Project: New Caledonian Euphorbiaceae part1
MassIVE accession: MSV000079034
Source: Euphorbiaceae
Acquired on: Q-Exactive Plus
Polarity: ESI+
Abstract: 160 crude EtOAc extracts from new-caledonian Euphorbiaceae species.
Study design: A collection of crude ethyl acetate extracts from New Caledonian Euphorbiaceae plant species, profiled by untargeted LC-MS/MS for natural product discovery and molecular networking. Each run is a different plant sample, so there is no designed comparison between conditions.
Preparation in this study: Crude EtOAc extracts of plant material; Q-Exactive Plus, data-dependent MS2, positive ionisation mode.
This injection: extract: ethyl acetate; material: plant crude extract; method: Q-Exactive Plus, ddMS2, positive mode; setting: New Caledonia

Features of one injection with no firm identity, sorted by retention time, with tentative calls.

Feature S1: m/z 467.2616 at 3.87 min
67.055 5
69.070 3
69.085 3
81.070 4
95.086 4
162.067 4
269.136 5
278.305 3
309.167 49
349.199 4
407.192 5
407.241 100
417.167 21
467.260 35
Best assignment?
Formula: undetermined. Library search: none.

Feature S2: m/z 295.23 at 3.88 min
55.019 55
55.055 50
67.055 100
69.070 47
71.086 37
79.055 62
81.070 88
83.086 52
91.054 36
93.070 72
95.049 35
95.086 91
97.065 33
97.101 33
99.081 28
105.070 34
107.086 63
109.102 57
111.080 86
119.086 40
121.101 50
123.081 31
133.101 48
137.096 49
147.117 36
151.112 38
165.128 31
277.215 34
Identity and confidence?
Fragments with one fitting formula: 95.086 C7H11+, 95.049 C6H7O+, 93.070 C7H9+, 91.054 C7H7+, 83.086 C6H11+, 81.070 C6H9+, 79.055 C6H7+, 71.086 C5H11+, 69.070 C5H9+, 67.055 C5H7+, 55.055 C4H7+, 55.019 C3H3O+. Formula: undetermined. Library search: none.

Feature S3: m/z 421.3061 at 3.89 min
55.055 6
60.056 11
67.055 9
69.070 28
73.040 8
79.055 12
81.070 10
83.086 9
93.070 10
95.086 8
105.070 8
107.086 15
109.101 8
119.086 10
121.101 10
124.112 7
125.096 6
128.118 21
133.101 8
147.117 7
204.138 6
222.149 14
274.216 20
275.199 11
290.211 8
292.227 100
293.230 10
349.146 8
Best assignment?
Fragments with one fitting formula: 147.117 C11H15+, 128.118 C6H14N3+, 124.112 C8H14N+, 119.086 C9H11+, 109.101 C8H13+, 107.086 C8H11+, 105.070 C8H9+, 95.086 C7H11+, 93.070 C7H9+, 83.086 C6H11+, 81.070 C6H9+, 79.055 C6H7+, 73.040 C2H5N2O+, 69.070 C5H9+, 67.055 C5H7+, 55.055 C4H7+. Formula: undetermined. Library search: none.

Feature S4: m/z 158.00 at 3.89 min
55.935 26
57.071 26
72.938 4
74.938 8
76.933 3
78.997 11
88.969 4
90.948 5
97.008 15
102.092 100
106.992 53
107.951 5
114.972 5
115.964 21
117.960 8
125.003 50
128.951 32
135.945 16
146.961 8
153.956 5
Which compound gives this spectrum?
Likely inorganic or metal-containing ion. Estimated probability 0.80.

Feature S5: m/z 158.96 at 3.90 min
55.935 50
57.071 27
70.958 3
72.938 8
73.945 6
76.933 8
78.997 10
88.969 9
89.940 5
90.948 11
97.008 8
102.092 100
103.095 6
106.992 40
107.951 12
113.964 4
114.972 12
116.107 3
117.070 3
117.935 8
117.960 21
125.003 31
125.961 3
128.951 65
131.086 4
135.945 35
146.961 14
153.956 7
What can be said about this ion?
Likely inorganic or metal-containing ion. Estimated probability 0.80.

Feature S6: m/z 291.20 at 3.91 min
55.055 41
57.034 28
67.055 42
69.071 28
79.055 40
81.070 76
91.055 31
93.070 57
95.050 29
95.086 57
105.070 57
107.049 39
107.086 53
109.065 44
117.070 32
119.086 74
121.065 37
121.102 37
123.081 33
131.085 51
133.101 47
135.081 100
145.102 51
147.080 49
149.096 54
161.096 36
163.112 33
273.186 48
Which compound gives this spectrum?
Fragments with one fitting formula: 91.055 C7H7+, 81.070 C6H9+, 79.055 C6H7+, 69.071 C5H9+, 67.055 C5H7+, 57.034 C3H5O+, 55.055 C4H7+. Formula: undetermined. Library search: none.

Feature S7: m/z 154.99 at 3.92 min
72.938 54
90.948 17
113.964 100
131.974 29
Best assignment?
Likely inorganic or metal-containing ion. Estimated probability 0.80.

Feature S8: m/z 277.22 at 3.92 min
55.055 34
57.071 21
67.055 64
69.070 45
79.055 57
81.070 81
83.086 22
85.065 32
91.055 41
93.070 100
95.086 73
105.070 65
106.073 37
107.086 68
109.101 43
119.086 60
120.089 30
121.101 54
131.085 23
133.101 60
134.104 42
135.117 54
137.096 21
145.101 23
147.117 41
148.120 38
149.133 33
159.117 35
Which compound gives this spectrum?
Fragments with one fitting formula: 69.070 C5H9+, 67.055 C5H7+, 57.071 C4H9+, 55.055 C4H7+. Formula: undetermined. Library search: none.

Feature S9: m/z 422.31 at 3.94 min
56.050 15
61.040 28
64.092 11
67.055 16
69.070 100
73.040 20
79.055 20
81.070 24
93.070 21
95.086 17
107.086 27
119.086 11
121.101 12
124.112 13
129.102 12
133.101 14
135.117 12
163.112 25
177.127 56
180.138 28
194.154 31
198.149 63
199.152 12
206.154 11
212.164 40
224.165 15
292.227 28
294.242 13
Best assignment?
Fragments with one fitting formula: 124.112 C8H14N+, 119.086 C9H11+, 107.086 C8H11+, 95.086 C7H11+, 93.070 C7H9+, 81.070 C6H9+, 79.055 C6H7+, 73.040 C2H5N2O+, 69.070 C5H9+, 67.055 C5H7+, 56.050 C3H6N+. Formula: undetermined. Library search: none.

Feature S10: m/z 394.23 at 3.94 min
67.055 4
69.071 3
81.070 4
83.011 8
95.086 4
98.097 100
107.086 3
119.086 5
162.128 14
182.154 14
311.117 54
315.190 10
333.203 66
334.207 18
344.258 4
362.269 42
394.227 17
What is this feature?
Fragments with one fitting formula: 162.128 C11H16N+, 119.086 C9H11+, 98.097 C6H12N+. Formula: undetermined. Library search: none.

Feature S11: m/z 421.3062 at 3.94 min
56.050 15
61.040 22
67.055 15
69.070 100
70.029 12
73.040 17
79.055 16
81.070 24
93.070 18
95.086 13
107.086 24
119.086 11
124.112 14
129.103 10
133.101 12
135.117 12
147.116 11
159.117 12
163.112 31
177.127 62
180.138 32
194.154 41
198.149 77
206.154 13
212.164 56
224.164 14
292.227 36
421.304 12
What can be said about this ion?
Fragments with one fitting formula: 159.117 C12H15+, 147.116 C11H15+, 129.103 C6H13N2O+, 124.112 C8H14N+, 119.086 C9H11+, 107.086 C8H11+, 95.086 C7H11+, 93.070 C7H9+, 81.070 C6H9+, 79.055 C6H7+, 73.040 C2H5N2O+, 70.029 C3H4NO+, 69.070 C5H9+, 67.055 C5H7+, 56.050 C3H6N+. Formula: undetermined. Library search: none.

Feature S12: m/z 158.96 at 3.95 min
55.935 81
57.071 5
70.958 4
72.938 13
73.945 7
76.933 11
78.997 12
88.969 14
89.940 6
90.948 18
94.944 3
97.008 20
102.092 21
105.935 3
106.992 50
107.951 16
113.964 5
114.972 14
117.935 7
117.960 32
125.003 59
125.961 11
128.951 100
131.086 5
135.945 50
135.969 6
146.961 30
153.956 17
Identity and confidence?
Likely inorganic or metal-containing ion. Estimated probability 0.80.

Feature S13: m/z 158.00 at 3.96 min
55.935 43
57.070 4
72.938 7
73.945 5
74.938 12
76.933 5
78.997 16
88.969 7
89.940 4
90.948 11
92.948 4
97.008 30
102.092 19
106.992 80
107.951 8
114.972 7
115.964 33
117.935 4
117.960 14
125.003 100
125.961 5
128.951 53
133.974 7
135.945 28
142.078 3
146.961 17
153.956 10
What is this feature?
Likely inorganic or metal-containing ion. Estimated probability 0.80.

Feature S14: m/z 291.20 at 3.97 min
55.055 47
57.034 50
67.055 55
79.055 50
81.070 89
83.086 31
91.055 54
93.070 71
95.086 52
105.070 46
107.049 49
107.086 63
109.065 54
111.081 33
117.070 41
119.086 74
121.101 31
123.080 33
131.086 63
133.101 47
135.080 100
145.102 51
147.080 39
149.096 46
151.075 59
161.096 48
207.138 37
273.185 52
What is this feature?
Fragments with one fitting formula: 91.055 C7H7+, 83.086 C6H11+, 81.070 C6H9+, 79.055 C6H7+, 67.055 C5H7+, 57.034 C3H5O+, 55.055 C4H7+. Formula: undetermined. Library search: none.

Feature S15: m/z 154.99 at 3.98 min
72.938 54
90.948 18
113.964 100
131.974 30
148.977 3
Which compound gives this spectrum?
Likely inorganic or metal-containing ion. Estimated probability 0.80.

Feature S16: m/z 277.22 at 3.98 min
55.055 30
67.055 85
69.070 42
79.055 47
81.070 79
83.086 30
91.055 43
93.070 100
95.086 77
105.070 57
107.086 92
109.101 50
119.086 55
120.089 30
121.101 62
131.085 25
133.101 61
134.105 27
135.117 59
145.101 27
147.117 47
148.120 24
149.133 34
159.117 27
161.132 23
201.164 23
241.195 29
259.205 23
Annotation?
Fragments with one fitting formula: 69.070 C5H9+, 67.055 C5H7+, 55.055 C4H7+. Formula: undetermined. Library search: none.

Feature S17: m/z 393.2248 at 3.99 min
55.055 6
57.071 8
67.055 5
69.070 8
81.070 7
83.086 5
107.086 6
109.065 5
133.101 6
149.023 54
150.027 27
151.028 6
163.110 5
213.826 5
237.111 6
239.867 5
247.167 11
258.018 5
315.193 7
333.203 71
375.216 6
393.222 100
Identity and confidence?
Fragments with one fitting formula: 109.065 C7H9O+, 107.086 C8H11+, 83.086 C6H11+, 81.070 C6H9+, 69.070 C5H9+, 67.055 C5H7+, 57.071 C4H9+, 55.055 C4H7+. Formula: undetermined. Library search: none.

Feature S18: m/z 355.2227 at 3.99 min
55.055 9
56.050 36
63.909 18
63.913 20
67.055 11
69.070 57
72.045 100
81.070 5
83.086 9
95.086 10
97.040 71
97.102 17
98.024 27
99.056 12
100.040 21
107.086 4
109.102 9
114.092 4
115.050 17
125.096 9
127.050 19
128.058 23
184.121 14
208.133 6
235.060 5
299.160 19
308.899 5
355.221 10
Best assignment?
Fragments with one fitting formula: 127.050 C5H7N2O2+, 125.096 C8H13O+, 115.050 C4H7N2O2+, 109.102 C8H13+, 100.040 C4H6NO2+, 99.056 C4H7N2O+, 98.024 C4H4NO2+, 97.102 C7H13+, 97.040 C4H5N2O+, 95.086 C7H11+, 83.086 C6H11+, 81.070 C6H9+, 72.045 C3H6NO+, 69.070 C5H9+, 67.055 C5H7+, 56.050 C3H6N+, 55.055 C4H7+. Formula: undetermined. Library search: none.

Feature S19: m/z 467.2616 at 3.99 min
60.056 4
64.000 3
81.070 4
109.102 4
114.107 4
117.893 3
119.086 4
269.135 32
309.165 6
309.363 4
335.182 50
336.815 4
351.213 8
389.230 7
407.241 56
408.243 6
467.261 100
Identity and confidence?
Fragments with one fitting formula: 119.086 C9H11+, 109.102 C8H13+, 81.070 C6H9+. Formula: undetermined. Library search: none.
